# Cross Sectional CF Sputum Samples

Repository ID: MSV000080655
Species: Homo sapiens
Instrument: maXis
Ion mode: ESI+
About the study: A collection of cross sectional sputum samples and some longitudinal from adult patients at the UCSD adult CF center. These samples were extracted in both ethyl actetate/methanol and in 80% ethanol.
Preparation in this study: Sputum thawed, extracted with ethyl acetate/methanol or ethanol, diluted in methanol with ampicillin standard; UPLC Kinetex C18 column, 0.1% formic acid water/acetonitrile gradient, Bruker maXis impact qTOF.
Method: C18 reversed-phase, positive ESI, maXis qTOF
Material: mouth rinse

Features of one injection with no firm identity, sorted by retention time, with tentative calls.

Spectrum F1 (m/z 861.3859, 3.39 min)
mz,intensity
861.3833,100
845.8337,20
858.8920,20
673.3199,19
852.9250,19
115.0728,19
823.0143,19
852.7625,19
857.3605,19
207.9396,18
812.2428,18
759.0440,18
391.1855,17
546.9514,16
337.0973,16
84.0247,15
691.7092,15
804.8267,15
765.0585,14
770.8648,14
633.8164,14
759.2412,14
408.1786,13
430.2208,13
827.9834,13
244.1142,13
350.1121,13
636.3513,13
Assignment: Best ion formula, uncertain: C42H62NaO17+.

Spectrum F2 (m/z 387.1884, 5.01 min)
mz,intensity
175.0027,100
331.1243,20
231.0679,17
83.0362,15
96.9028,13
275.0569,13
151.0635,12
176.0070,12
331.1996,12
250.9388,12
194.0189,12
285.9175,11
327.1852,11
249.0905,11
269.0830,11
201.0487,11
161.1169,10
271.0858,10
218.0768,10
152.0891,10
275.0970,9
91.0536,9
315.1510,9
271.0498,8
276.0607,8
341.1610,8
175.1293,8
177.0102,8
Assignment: Losses from the precursor: C4H8 to 331.1243. Small ions: 91.0536 C7H7+. No formula scored well. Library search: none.

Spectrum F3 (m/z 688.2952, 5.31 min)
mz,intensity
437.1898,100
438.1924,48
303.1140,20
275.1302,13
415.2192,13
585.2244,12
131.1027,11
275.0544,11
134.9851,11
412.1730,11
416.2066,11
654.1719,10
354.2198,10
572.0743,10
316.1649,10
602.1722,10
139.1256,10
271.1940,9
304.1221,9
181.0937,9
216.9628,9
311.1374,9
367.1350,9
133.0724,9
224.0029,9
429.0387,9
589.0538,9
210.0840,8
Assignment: Candidate ion formulas, none certain: C35H46NO13+, score 0.08. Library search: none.

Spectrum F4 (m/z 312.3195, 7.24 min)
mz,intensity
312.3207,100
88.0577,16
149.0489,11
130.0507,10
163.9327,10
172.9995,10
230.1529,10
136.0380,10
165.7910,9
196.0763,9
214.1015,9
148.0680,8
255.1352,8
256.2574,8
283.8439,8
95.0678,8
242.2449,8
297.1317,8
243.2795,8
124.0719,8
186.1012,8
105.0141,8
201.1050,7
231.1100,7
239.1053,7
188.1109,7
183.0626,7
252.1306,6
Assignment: Losses from the precursor: C4H8 to 256.2574. No formula scored well. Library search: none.

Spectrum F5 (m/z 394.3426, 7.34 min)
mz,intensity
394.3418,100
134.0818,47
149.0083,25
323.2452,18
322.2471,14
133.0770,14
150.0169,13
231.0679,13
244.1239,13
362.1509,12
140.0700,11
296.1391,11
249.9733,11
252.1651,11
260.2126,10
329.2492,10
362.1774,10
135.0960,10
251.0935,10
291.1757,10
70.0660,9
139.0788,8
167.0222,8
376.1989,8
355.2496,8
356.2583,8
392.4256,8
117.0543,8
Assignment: Small ions: 134.0818 C5H12NO3+, 117.0543 C5H9O3+, 70.0660 C4H8N+. No formula scored well. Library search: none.
